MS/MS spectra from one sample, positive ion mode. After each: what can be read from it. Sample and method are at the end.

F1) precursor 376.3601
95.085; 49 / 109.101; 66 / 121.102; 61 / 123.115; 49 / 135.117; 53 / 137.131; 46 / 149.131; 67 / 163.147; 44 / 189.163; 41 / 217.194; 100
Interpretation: Likely formula C25H42O ([M+NH4]+, ion C25H46NO+). (p = 0.86). RT 755 s.
Peak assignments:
  95.085 C7H11+
  109.101 C8H13+
  121.102 C9H13+
  123.115 C9H15+
  135.117 C10H15+
  137.131 C10H17+
  149.131 C11H17+
  163.147 C12H19+
  189.163 C14H21+
  217.194 C16H25+

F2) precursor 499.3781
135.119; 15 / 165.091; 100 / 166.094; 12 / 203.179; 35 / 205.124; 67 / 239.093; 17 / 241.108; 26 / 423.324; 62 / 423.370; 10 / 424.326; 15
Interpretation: Tentative composition C32H51O4+. (p = 0.82). RT 712 s.
Peak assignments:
  165.091 C10H13O2+
  203.179 C15H23+
  205.124 C13H17O2+
  423.324 C29H43O2+

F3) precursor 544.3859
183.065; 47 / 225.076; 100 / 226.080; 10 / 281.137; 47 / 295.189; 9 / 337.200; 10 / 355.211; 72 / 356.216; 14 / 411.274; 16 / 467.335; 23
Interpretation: Tentative composition C29H54NO8+. (p = 0.57). RT 700 s.
Peak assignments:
  183.065 C9H11O4+
  225.076 C11H13O5+
  281.137 C15H21O5+
  295.189 C17H27O4+
  355.211 C19H31O6+
  411.274 C23H39O6+
  467.335 C27H47O6+

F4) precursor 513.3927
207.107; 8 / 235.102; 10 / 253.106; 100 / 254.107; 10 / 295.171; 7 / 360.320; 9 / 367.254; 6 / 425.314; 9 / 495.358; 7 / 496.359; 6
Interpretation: Tentative composition C28H53N2O6+. Another ion of the same compound would help confirm this. (p = 0.61). RT 747 s.
Peak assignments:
  253.106 C13H17O5+
  425.314 C27H41N2O2+
  496.359 C28H50NO6+

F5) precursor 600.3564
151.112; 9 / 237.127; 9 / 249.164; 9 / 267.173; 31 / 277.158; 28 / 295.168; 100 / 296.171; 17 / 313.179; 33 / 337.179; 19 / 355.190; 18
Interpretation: Likely formula C34H46O8 ([M+NH4]+, ion C34H50NO8+). Class: Prenol lipids. This scan alone may not settle the call. (p = 0.90). RT 635 s.
Peak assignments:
  151.112 C10H15O+
  237.127 C17H17O+
  249.164 C19H21+
  267.173 C19H23O+
  277.158 C20H21O+
  313.179 C20H25O3+
  337.179 C22H25O3+
  355.190 C22H27O4+

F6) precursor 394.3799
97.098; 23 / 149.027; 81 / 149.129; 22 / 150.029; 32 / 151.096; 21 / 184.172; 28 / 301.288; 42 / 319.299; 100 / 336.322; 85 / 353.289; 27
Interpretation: No formula scored well. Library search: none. RT 644 s.

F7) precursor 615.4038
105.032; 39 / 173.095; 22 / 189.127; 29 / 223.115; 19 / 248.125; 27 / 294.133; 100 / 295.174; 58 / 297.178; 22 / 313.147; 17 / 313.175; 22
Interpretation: Tentative composition C35H55N2O7+. Another ion of the same compound would help confirm this. (p = 0.74). RT 609 s.
Peak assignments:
  105.032 C7H5O+
  173.095 C12H13O+
  189.127 C13H17O+
  223.115 C9H19O6+
  294.133 C15H20NO5+
  297.178 C15H25N2O4+
  313.175 C15H25N2O5+

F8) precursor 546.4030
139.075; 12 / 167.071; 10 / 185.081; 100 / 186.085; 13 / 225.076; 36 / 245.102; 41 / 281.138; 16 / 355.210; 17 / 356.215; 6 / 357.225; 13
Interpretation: Likely formula C29H52O8 ([M+NH4]+, ion C29H56NO8+). (p = 0.79). RT 711 s.
Peak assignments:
  139.075 C8H11O2+
  167.071 C9H11O3+
  185.081 C9H13O4+
  225.076 C11H13O5+
  245.102 C11H17O6+
  281.138 C15H21O5+
  357.225 C19H33O6+

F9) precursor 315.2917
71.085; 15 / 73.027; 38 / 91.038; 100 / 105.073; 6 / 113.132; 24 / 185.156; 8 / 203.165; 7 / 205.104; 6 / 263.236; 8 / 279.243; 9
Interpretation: Likely formula C19H38O3 ([M+H]+, ion C19H39O3+). This scan alone may not settle the call. (p = 0.82). RT 753 s.
Peak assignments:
  71.085 C5H11+
  73.027 C3H5O2+
  91.038 C3H7O3+
  113.132 C8H17+
  203.165 C11H23O3+
  263.236 C18H31O+

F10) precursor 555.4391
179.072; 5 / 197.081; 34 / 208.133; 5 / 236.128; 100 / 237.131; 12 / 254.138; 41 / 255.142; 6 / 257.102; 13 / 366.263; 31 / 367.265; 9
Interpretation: Tentative composition C36H59O4+. This scan alone may not settle the call. Much of the strong signal is not assigned to this ion. RT 749 s.

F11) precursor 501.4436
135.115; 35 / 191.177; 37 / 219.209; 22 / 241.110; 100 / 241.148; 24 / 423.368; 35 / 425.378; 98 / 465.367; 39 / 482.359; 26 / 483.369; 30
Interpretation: Tentative composition C32H57N2O2+. Another ion of the same compound would help confirm this. RT 730 s.

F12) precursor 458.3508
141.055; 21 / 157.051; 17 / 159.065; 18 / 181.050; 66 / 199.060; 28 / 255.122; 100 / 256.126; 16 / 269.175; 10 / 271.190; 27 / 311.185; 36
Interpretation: No formula scored well. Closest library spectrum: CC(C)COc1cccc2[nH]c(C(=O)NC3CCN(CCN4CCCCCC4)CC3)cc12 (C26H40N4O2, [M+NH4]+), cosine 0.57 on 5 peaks; too weak to name it. RT 715 s.

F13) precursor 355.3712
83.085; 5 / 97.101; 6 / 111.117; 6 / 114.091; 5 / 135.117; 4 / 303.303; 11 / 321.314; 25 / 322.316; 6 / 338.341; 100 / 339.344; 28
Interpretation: Tentative composition C22H47N2O+. (p = 0.81). RT 742 s.
Peak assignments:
  83.085 C6H11+
  97.101 C7H13+
  111.117 C8H15+
  114.091 C6H12NO+
  135.117 C10H15+
  338.341 C22H44NO+

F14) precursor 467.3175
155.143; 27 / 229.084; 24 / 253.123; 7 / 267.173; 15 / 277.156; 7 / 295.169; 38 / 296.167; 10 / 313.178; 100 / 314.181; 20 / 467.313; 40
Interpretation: Tentative composition C30H43O4+. This scan alone may not settle the call. (p = 0.71). RT 634 s.
Peak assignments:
  155.143 C10H19O+
  229.084 C14H13O3+
  253.123 C17H17O2+
  267.173 C19H23O+
  277.156 C20H21O+
  313.178 C20H25O3+
  467.313 C30H43O4+ (precursor)

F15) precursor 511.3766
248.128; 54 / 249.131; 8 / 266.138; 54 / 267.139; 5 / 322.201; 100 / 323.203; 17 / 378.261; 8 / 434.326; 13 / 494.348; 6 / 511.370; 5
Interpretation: Likely formula C28H47NO6 ([M+NH4]+, ion C28H51N2O6+). (p = 0.89). RT 596 s.
Peak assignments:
  248.128 C14H18NO3+
  266.138 C14H20NO4+
  322.201 C18H28NO4+
  378.261 C22H36NO4+
  434.326 C26H44NO4+
  494.348 C28H48NO6+
  511.370 C28H51N2O6+ (precursor)

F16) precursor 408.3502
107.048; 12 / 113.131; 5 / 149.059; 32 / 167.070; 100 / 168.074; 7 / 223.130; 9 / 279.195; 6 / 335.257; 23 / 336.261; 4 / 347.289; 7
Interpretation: Likely Octyl-3,5-di-tert-butyl-4-hydroxyhydrocinnamate, CCCCCCCCOC(=O)CCc1cc(C(C)(C)C)c(O)c(C(C)(C)C)c1 or a close isomer (C25H42O3, [M+NH4]+). (p = 0.80). RT 756 s.
Structure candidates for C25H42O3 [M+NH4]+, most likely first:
  Octyl-3,5-di-tert-butyl-4-hydroxyhydrocinnamate, CCCCCCCCOC(=O)CCc1cc(C(C)(C)C)c(O)c(C(C)(C)C)c1 31%
  2-ethylhexyl 3-(3,5-ditert-butyl-4-hydroxyphenyl)propanoate, CCCCC(CC)COC(=O)CCc1cc(C(C)(C)C)c(O)c(C(C)(C)C)c1 9%
  CC(C)CCCCCOC(=O)CCc1cc(C(C)(C)C)c(O)c(C(C)(C)C)c1 3%
  none of these 57%
Peak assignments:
  107.048 C7H7O+
  113.131 C8H17+
  149.059 C9H9O2+
  167.070 C9H11O3+
  279.195 C17H27O3+
  335.257 C21H35O3+

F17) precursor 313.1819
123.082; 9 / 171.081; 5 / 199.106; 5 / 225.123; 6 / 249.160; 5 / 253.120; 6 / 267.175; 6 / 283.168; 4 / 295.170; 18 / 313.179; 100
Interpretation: Tentative composition C20H25O3+. RT 679 s.

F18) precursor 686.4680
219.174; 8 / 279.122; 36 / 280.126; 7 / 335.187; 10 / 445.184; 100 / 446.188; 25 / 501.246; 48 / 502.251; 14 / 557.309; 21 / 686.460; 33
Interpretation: Tentative composition C40H64NO8+. This scan alone may not settle the call. (p = 0.69). RT 723 s.
Peak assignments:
  219.174 C15H23O+
  279.122 C15H19O5+
  335.187 C19H27O5+
  445.184 C24H29O8+
  501.246 C28H37O8+
  557.309 C32H45O8+
  686.460 C40H64NO8+ (precursor)

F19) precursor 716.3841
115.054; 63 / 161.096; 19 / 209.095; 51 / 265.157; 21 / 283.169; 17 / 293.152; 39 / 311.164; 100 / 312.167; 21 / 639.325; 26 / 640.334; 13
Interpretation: Likely formula C42H50O9 ([M+NH4]+, ion C42H54NO9+). (p = 0.78). RT 620 s.
Peak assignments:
  115.054 C9H7+
  161.096 C11H13O+
  209.095 C15H13O+
  265.157 C19H21O+
  283.169 C19H23O2+
  293.152 C20H21O2+
  311.164 C20H23O3+
  639.325 C40H47O7+

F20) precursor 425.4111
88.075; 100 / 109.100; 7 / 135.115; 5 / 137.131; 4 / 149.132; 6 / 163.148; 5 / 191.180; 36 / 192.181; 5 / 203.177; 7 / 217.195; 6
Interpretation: Fragments with one fitting formula: 88.075 C4H10NO+. Ranked ion formulas (unconfirmed): C26H53N2O2+ (89% of fragment height). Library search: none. RT 745 s.

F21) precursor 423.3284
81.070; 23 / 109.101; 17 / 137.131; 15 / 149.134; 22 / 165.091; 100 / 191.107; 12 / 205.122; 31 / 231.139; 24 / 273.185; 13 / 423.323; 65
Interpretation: Tentative composition C29H43O2+. Class: Prenol lipids. (p = 0.90). RT 735 s.
Structure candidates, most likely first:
  Vatiquinone, CC(C)=CCCC(C)=CCCC(C)=CCCC(C)(O)CCC1=C(C)C(=O)C(C)=C(C)C1=O as [M+H-H2O]+ 25%
  CC(C)=CCCC(C)=CC=CC(C)=CCCC1(C)CCc2c(C)c(O)c(C)c(C)c2O1 as [M+H]+ 17%
  none of these 58%
Peak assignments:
  81.070 C6H9+
  109.101 C8H13+
  137.131 C10H17+
  149.134 C11H17+
  165.091 C10H13O2+
  191.107 C12H15O2+
  205.122 C13H17O2+
  231.139 C15H19O2+
  273.185 C18H25O2+
  423.323 C29H43O2+ (precursor)

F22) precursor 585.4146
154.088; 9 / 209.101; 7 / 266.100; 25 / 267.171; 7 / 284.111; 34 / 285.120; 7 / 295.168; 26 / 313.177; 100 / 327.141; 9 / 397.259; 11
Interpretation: Likely formula C36H56O6 ([M+H]+, ion C36H57O6+). Another ion of the same compound would help confirm this. (p = 0.81). RT 703 s.
Peak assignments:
  209.101 C8H17O6+
  267.171 C19H23O+
  313.177 C20H25O3+
  397.259 C22H37O6+

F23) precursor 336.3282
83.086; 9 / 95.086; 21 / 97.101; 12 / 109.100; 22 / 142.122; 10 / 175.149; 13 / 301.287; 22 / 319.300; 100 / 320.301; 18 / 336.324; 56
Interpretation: Tentatively the lipid FA 22:2 amide (C22H41NO, [M+H]+). (p = 0.75). RT 649 s.
Peak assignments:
  83.086 C6H11+
  95.086 C7H11+
  97.101 C7H13+
  109.100 C8H13+
  142.122 C8H16NO+
  175.149 C13H19+
  301.287 C22H37+
  319.300 C22H39O+
  336.324 C22H42NO+ (precursor)

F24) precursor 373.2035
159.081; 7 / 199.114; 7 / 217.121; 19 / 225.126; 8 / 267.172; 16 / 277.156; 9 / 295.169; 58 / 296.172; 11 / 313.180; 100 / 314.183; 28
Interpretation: Likely formula C22H28O5 ([M+H]+, ion C22H29O5+). (p = 0.70). RT 630 s.
Peak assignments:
  159.081 C11H11O+
  217.121 C14H17O2+
  225.126 C16H17O+
  267.172 C19H23O+
  277.156 C20H21O+
  313.180 C20H25O3+

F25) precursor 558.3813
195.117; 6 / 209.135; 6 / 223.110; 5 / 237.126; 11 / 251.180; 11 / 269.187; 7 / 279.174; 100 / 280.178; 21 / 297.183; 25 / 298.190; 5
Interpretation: Ranked ion formulas (unconfirmed): C33H52NO6+ (96% of fragment height). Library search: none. RT 661 s.

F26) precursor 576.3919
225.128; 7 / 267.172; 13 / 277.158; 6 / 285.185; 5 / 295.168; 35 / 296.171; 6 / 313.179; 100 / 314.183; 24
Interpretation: Likely formula C33H50O7 ([M+NH4]+, ion C33H54NO7+). This scan alone may not settle the call. (p = 0.74). RT 693 s.
Peak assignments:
  225.128 C16H17O+
  267.172 C19H23O+
  277.158 C20H21O+
  285.185 C19H25O2+
  313.179 C20H25O3+

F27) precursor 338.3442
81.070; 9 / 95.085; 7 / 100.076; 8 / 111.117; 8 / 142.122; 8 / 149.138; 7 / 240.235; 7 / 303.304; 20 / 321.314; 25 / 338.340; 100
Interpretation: Likely the lipid FA 22:1 amide (C22H43NO, [M+H]+). (p = 0.75). RT 757 s.
Peak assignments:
  81.070 C6H9+
  95.085 C7H11+
  100.076 C5H10NO+
  111.117 C8H15+
  142.122 C8H16NO+
  303.304 C22H39+
  321.314 C22H41O+
  338.340 C22H44NO+ (precursor)

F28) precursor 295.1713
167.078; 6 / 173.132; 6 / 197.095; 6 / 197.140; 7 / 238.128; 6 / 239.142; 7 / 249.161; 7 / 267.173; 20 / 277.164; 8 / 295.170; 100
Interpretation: Tentative composition C20H23O2+. RT 622 s.

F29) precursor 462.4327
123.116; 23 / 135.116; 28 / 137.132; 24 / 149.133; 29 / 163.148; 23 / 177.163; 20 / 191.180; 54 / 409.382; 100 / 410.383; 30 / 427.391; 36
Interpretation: Likely formula C30H52O2 ([M+NH4]+, ion C30H56NO2+). This scan alone may not settle the call. (p = 0.81). RT 707 s.
Peak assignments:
  123.116 C9H15+
  135.116 C10H15+
  137.132 C10H17+
  149.133 C11H17+
  163.148 C12H19+
  177.163 C13H21+
  191.180 C14H23+
  409.382 C30H49+
  427.391 C30H51O+

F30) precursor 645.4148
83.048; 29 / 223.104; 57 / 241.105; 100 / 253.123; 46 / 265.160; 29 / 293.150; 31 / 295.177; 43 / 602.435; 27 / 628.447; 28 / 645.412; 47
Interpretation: Tentative composition C36H57N2O8+. Another ion of the same compound would help confirm this. (p = 0.73). RT 714 s.
Peak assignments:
  83.048 C5H7O+
  253.123 C17H17O2+
  265.160 C19H21O+
  645.412 C36H57N2O8+ (precursor)

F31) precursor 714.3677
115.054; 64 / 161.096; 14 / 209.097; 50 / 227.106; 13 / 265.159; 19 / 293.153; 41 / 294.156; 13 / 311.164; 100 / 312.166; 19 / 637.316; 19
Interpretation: Likely formula C42H48O9 ([M+NH4]+, ion C42H52NO9+). (p = 0.84). RT 597 s.
Peak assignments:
  115.054 C9H7+
  161.096 C11H13O+
  209.097 C15H13O+
  227.106 C15H15O2+
  265.159 C19H21O+
  293.153 C20H21O2+
  311.164 C20H23O3+
  637.316 C40H45O7+

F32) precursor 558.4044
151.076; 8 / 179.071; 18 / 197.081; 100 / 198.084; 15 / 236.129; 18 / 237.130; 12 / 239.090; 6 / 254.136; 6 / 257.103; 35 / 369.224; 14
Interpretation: Tentative composition C30H56NO8+. (p = 0.68). RT 749 s.
Peak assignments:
  151.076 C9H11O2+
  179.071 C10H11O3+
  197.081 C10H13O4+
  236.129 C13H18NO3+
  237.130 C10H21O6+
  239.090 C12H15O5+
  254.136 C13H20NO4+
  257.103 C12H17O6+
  369.224 C20H33O6+

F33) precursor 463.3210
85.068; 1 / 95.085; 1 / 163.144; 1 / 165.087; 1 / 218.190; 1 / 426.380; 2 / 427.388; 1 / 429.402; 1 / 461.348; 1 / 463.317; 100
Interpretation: The ion is C29H44NaO3+. Another ion of the same compound would help confirm this. RT 733 s.

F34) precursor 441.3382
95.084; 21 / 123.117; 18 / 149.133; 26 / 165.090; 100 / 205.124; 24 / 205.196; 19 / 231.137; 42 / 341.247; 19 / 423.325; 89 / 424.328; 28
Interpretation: Likely formula C29H44O3 ([M+H]+, ion C29H45O3+). Class: Prenol lipids. (p = 0.76). RT 734 s.
Structure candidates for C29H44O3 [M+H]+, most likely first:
  Vatiquinone, CC(C)=CCCC(C)=CCCC(C)=CCCC(C)(O)CCC1=C(C)C(=O)C(C)=C(C)C1=O 24%
  13'-hydroxy-alpha-tocotrienol, CC(=CCCC(C)=CCCC(C)=CCCC1(C)CCc2c(C)c(O)c(C)c(C)c2O1)CO 6%
  none of these 70%
Peak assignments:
  95.084 C7H11+
  123.117 C9H15+
  149.133 C11H17+
  165.090 C10H13O2+
  205.124 C13H17O2+
  205.196 C15H25+
  231.137 C15H19O2+
  341.247 C23H33O2+
  423.325 C29H43O2+

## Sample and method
Organism or sample type: Euphorbia abdelkuri
Instrument: Maxis II q-TOF
Preparation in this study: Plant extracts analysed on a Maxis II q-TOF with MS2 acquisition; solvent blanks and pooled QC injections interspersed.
Study: Various plant parts
